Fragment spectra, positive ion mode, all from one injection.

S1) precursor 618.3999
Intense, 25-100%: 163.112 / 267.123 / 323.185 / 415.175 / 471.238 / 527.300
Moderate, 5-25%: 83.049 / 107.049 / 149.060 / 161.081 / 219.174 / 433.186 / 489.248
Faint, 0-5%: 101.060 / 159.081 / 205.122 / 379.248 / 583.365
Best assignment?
Ion C35H56NO8+, likely [M+NH4]+ of C35H52O8; structure open. Confidence 0.83. RT 343 s.
Peaks: 83.049 = C5H7O+; 101.060 = C5H9O2+; 107.049 = C7H7O+; 149.060 = C9H9O2+; 161.081 = C7H13O4+; 163.112 = C11H15O+; 219.174 = C15H23O+; 267.123 = C14H19O5+; 323.185 = C18H27O5+; 433.186 = C23H29O8+ (C12H27N lost); 489.248 = C27H37O8+ (C8H19N lost)
Ranked candidates for C35H52O8 [M+NH4]+: CC(C)(C)c1cc(CCC(=O)OCC(CO)(CO)COC(=O)CCc2cc(C(C)(C)C)c(O)c(C(C)(C)C)c2)ccc1O (in silico) 16%; other 84%

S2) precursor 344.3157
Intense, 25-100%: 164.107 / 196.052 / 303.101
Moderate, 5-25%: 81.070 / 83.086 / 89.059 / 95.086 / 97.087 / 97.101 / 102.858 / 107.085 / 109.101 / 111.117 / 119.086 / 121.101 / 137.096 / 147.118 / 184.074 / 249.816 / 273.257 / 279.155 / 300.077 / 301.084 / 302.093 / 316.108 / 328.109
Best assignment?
Tentative composition C20H42NO3+. RT 349 s.

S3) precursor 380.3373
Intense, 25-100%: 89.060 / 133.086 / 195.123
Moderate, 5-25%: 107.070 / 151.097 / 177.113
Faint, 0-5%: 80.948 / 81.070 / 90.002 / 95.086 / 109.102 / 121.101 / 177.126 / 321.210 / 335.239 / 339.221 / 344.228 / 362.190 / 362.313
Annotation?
[M+NH4]+ of C20H42O5; a weak lead is 3,6,9,12-Tetraoxatetracosan-1-ol, CCCCCCCCCCCCOCCOCCOCCOCCO or something close to it. Likely class: Organooxygen compounds. Confidence 0.69. RT 344 s.
Peaks: 107.070 = C4H11O3+; 151.097 = C6H15O4+; 195.123 = C8H19O5+ (C12H27N lost)
Ranked candidates for C20H42O5 [M+NH4]+: 3,6,9,12-Tetraoxatetracosan-1-ol, CCCCCCCCCCCCOCCOCCOCCOCCO 69%; 2-[2-[2-(2-dodecan-2-yloxyethoxy)ethoxy]ethoxy]ethanol, CCCCCCCCCCC(C)OCCOCCOCCOCCO 9%; 2-[2-[2-(2-dodecan-3-yloxyethoxy)ethoxy]ethoxy]ethanol, CCCCCCCCCC(CC)OCCOCCOCCOCCO 6%; other 16%

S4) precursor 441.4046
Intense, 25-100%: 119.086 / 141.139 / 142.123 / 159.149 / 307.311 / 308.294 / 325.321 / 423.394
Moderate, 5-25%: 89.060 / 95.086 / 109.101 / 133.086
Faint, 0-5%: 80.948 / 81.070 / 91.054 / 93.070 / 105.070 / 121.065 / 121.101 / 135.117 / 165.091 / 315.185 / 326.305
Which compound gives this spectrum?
[M+H]+ of C26H52N2O3; a weak lead is N-[2-(hexanoylamino)ethyl]-12-hydroxyoctadecanamide, CCCCCCC(O)CCCCCCCCCCC(=O)NCCNC(=O)CCCCC or something close to it. Likely class: Fatty Acyls. Confidence 0.63. RT 339 s.
Peaks: 95.086 = C7H11+; 109.101 = C8H13+; 119.086 = C9H11+; 141.139 = C8H17N2+; 142.123 = C8H16NO+; 159.149 = C8H19N2O+; 307.311 = C20H39N2+ (C6H14O3 lost); 308.294 = C20H38NO+ (C6H15NO2 lost); 325.321 = C20H41N2O+ (C6H12O2 lost); 423.394 = C26H51N2O2+ (H2O lost)
Ranked candidates for C26H52N2O3 [M+H]+: N-[2-(hexanoylamino)ethyl]-12-hydroxyoctadecanamide, CCCCCCC(O)CCCCCCCCCCC(=O)NCCNC(=O)CCCCC 63%; other 37%

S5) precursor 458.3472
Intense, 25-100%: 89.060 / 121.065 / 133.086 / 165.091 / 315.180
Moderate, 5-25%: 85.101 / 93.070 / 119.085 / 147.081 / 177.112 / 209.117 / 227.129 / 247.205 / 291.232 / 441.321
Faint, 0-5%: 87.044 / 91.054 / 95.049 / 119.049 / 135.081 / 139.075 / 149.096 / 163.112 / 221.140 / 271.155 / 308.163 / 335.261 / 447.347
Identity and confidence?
[M+NH4]+ of C25H44O6; a weak lead is CCCCCCCCCc1ccc(OCCOCCOCCOCCOCCO)cc1 or something close to it. Likely class: Benzene and substituted derivatives. Confidence 0.51. RT 338 s.
Peaks: 85.101 = C6H13+; 93.070 = C7H9+; 119.085 = C9H11+; 121.065 = C8H9O+; 147.081 = C10H11O+; 163.112 = C11H15O+; 165.091 = C10H13O2+; 209.117 = C12H17O3+; 227.129 = C12H19O4+; 247.205 = C17H27O+; 271.155 = C14H23O5+ (C11H25NO lost); 315.180 = C16H27O6+ (C9H21N lost); 441.321 = C25H45O6+ (NH3 lost)
Ranked candidates for C25H44O6 [M+NH4]+: CCCCCCC(C)(C)c1ccc(OCCOCCOCCOCCOCCO)cc1 28%; CCCCCCCCCc1ccc(OCCOCCOCCOCCOCCO)cc1 14%; other 58%

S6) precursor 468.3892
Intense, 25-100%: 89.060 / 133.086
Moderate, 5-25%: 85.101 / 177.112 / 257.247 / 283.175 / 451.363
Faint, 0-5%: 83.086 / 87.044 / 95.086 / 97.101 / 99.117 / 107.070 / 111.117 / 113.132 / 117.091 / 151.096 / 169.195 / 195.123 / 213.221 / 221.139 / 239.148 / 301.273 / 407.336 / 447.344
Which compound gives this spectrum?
Ion C24H54NO7+, likely [M+NH4]+ of C24H50O7; structure open. Likely class: Organooxygen compounds. Confidence 0.82. RT 347 s.
Peaks: 85.101 = C6H13+; 257.247 = C16H33O2+; 283.175 = C12H27O7+ (C12H27N lost); 451.363 = C24H51O7+ (NH3 lost)
Ranked candidates for C24H50O7 [M+NH4]+: Hexaethylene glycol monododecyl ether, CCCCCCCCCCCCOCCOCCOCCOCCOCCOCCO 38%; CCCCCCCCCCC(C)OCCOCCOCCOCCOCCOCCO (in silico) 5%; other 57%

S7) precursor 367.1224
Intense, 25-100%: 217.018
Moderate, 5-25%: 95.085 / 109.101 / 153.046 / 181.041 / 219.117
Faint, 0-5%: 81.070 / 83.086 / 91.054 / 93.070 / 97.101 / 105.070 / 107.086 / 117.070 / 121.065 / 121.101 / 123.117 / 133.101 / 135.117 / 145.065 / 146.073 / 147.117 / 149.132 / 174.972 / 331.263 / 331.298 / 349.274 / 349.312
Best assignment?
Tentative composition C20H25Cl2O2+. Confidence 0.70. RT 340 s.
Peaks: 81.070 = C6H9+; 95.085 = C7H11+; 109.101 = C8H13+; 121.101 = C9H13+; 153.046 = C9H10Cl+; 181.041 = C10H10ClO+ (C10H15ClO lost); 217.018 = C10H11Cl2O+ (C10H14O lost); 219.117 = C17H15+ (C3H10Cl2O2 lost)

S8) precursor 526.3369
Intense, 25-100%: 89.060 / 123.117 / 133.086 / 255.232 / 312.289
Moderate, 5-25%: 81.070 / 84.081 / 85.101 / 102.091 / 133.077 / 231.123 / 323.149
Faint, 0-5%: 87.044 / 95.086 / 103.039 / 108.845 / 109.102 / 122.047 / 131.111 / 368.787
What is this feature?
Tentative composition C28H48NO8+. This scan alone may not settle the call. Confidence 0.78. RT 342 s.
Peaks: 81.070 = C6H9+; 85.101 = C6H13+; 95.086 = C7H11+; 103.039 = C4H7O3+; 109.102 = C8H13+; 123.117 = C9H15+; 231.123 = C11H19O5+; 255.232 = C16H31O2+; 312.289 = C19H38NO2+; 323.149 = C17H23O6+

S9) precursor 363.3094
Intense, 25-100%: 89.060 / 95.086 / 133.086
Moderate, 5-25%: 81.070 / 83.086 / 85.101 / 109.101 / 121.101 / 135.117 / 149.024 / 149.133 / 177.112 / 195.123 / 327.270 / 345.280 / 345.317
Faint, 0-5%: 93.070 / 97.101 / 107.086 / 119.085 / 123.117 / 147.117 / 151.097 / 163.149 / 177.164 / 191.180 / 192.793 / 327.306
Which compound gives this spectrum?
[M+H]+ of C20H42O5; a weak lead is 3,6,9,12-Tetraoxatetracosan-1-ol, CCCCCCCCCCCCOCCOCCOCCOCCO or something close to it. Likely class: Organooxygen compounds. Confidence 0.56. RT 350 s.
Peaks: 81.070 = C6H9+; 83.086 = C6H11+; 85.101 = C6H13+; 93.070 = C7H9+; 95.086 = C7H11+; 97.101 = C7H13+; 107.086 = C8H11+; 109.101 = C8H13+; 119.085 = C9H11+; 121.101 = C9H13+; 123.117 = C9H15+; 135.117 = C10H15+; 147.117 = C11H15+; 149.133 = C11H17+; 151.097 = C6H15O4+; 195.123 = C8H19O5+ (C12H24 lost)
Ranked candidates for C20H42O5 [M+H]+: 3,6,9,12-Tetraoxatetracosan-1-ol, CCCCCCCCCCCCOCCOCCOCCOCCO 29%; 2-[2-[2-[2-(3-methylundecoxy)ethoxy]ethoxy]ethoxy]ethanol, CCCCCCCCC(C)CCOCCOCCOCCOCCO 3%; other 68%

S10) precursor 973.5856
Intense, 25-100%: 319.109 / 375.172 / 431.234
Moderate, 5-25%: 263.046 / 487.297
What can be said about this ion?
Tentative composition C58H87O8P2+. Confidence 0.83. RT 352 s.
Peaks: 263.046 = C13H12O4P+; 319.109 = C17H20O4P+; 375.172 = C21H28O4P+
Ranked candidates for C29H43O4P [2M+H]+: CC(C)(C)c1cc2c(c(C(C)(C)C)c1)OP(=O)(O)Oc1c(cc(C(C)(C)C)cc1C(C)(C)C)C2 30%; other 70%

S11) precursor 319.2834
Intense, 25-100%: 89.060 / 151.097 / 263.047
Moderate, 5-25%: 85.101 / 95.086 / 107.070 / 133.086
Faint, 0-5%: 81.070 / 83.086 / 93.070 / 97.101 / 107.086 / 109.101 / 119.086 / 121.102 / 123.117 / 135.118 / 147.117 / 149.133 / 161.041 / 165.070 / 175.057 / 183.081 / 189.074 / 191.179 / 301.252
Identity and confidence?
[M+H]+ of C18H38O4; a weak lead is Triethylene Glycol Monododecyl Ether, CCCCCCCCCCCCOCCOCCOCCO or something close to it. Likely class: Organooxygen compounds. Confidence 0.54. RT 350 s.
Peaks: 81.070 = C6H9+; 85.101 = C6H13+; 95.086 = C7H11+; 107.070 = C4H11O3+; 109.101 = C8H13+; 151.097 = C6H15O4+ (C12H24 lost)
Ranked candidates for C18H38O4 [M+H]+: Triethylene Glycol Monododecyl Ether, CCCCCCCCCCCCOCCOCCOCCO 54%; other 46%

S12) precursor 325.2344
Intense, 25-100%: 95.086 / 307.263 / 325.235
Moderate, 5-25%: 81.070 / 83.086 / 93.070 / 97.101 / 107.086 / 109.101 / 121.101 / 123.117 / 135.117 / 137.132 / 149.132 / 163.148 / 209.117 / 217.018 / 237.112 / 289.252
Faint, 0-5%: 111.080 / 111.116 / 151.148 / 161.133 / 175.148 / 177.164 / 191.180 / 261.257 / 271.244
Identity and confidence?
Tentative composition C17H34NaO4+. This scan alone may not settle the call. Confidence 0.81. RT 340 s.
Peaks: 81.070 = C6H9+; 83.086 = C6H11+; 93.070 = C7H9+; 95.086 = C7H11+; 97.101 = C7H13+; 107.086 = C8H11+; 109.101 = C8H13+; 111.080 = C7H11O+; 111.116 = C8H15+; 121.101 = C9H13+; 123.117 = C9H15+; 135.117 = C10H15+ (C7H19NaO4 lost); 137.132 = C10H17+ (C7H17NaO4 lost); 149.132 = C11H17+ (C6H17NaO4 lost); 151.148 = C11H19+ (C6H15NaO4 lost); 161.133 = C12H17+ (C5H17NaO4 lost); 163.148 = C12H19+ (C5H15NaO4 lost); 175.148 = C13H19+ (C4H15NaO4 lost); 177.164 = C13H21+ (C4H13NaO4 lost); 191.180 = C14H23+ (C3H11NaO4 lost); 325.235 = precursor

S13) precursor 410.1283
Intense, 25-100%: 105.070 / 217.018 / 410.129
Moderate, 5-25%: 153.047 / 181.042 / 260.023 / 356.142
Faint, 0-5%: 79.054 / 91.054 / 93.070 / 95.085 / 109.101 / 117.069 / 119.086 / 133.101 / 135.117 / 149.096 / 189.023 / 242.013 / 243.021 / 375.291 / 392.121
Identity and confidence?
Ion C21H26Cl2NO3+, likely [M+H]+ of C21H25Cl2NO3; structure open. Confidence 0.87. RT 341 s.
Peaks: 105.070 = C8H9+; 153.047 = C9H10Cl+; 181.042 = C10H10ClO+; 217.018 = C10H11Cl2O+ (C11H15NO2 lost); 260.023 = C11H12Cl2NO2+ (C10H14O lost); 356.142 = C21H23ClNO2+ (H3ClO lost); 410.129 = precursor

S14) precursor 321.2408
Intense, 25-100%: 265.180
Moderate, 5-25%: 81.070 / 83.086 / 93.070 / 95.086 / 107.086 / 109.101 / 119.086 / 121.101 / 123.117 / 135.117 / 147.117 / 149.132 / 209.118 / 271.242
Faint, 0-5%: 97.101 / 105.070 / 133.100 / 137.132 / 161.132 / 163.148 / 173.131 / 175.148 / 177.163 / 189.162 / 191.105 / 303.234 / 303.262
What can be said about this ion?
Composition C18H34NaO3+; not identified further. Another ion of the same compound would help confirm this. RT 339 s.

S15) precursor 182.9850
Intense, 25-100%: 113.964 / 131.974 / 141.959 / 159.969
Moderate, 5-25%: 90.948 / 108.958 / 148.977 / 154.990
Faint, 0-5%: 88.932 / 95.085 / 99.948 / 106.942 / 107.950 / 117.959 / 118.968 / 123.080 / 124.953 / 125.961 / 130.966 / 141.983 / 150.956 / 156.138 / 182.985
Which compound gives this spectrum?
Likely inorganic or metal-containing ion. Confidence 0.80. RT 345 s.

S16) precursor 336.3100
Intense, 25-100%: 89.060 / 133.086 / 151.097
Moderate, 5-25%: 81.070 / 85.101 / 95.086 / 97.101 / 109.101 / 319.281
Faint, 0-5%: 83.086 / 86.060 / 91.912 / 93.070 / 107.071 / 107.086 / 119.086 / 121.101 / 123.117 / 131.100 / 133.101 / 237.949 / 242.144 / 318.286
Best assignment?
[M+NH4]+ of C18H38O4; probably Triethylene Glycol Monododecyl Ether, CCCCCCCCCCCCOCCOCCOCCO or a near isomer. Likely class: Organooxygen compounds. Confidence 0.70. RT 350 s.
Peaks: 81.070 = C6H9+; 85.101 = C6H13+; 95.086 = C7H11+; 97.101 = C7H13+; 107.086 = C8H11+; 109.101 = C8H13+; 121.101 = C9H13+; 133.101 = C10H13+; 151.097 = C6H15O4+ (C12H27N lost)
Ranked candidates for C18H38O4 [M+NH4]+: Triethylene Glycol Monododecyl Ether, CCCCCCCCCCCCOCCOCCOCCO 70%; 2-[2-[2-(10-methylundecoxy)ethoxy]ethoxy]ethanol, CC(C)CCCCCCCCCOCCOCCOCCO 6%; 2-[2-[2-(3-methylundecoxy)ethoxy]ethoxy]ethanol, CCCCCCCCC(C)CCOCCOCCOCCO 5%; 2-[2-[2-(9-methylundecoxy)ethoxy]ethoxy]ethanol, CCC(C)CCCCCCCCOCCOCCOCCO 4%; 2-[2-[2-(5-methylundecoxy)ethoxy]ethoxy]ethanol, CCCCCCC(C)CCCCOCCOCCOCCO 3%; other 12%

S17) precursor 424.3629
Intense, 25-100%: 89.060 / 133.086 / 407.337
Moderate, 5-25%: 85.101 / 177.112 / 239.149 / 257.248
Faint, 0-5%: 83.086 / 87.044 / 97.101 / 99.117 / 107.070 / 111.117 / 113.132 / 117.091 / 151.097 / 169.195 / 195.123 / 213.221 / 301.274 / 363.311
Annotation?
[M+NH4]+ of C22H46O6; probably Laureth-5, CCCCCCCCCCCCOCCOCCOCCOCCOCCO or a near isomer. Likely class: Organooxygen compounds. Confidence 0.82. RT 348 s.
Peaks: 85.101 = C6H13+; 151.097 = C6H15O4+; 239.149 = C10H23O6+ (C12H27N lost); 407.337 = C22H47O6+ (NH3 lost)
Ranked candidates for C22H46O6 [M+NH4]+: Laureth-5, CCCCCCCCCCCCOCCOCCOCCOCCOCCO 82%; other 18%

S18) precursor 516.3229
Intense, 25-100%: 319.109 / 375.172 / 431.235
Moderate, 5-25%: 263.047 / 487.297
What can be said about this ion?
Tentative composition C32H42N3O3+. This scan alone may not settle the call. Confidence 0.67. RT 352 s.
Peaks: 319.109 = C19H15N2O3+ (C13H27N lost); 375.172 = C23H23N2O3+ (C9H19N lost); 431.235 = C27H31N2O3+ (C5H11N lost); 487.297 = C31H39N2O3+ (CH3N lost)

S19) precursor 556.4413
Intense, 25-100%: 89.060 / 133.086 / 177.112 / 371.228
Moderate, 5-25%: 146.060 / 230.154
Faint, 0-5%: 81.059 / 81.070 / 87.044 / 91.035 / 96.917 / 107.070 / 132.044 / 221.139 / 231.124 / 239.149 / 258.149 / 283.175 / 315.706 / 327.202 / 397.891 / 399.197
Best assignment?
[M+NH4]+ of C28H58O9; probably Octaethylene glycol monododecyl ether, CCCCCCCCCCCCOCCOCCOCCOCCOCCOCCOCCOCCO or a near isomer. Confidence 0.74. RT 341 s.
Peaks: 89.060 = C4H9O2+; 133.086 = C6H13O3+; 177.112 = C8H17O4+; 230.154 = C15H20NO+; 371.228 = C16H35O9+ (C12H27N lost)
Ranked candidates for C28H58O9 [M+NH4]+: Octaethylene glycol monododecyl ether, CCCCCCCCCCCCOCCOCCOCCOCCOCCOCCOCCOCCO 74%; other 26%

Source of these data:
Organism or sample type: Homo sapiens
Mass spectrometer: Q Exactive
Study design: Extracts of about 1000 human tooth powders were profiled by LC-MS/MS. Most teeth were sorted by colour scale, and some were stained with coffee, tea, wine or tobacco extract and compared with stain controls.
Extract: methanol-water (1:1)
Clinical group: no disease reported
Material: tooth powder
Method: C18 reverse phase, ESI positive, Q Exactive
Title: phase2 1000 teeth
Tags: Teeth, Stains
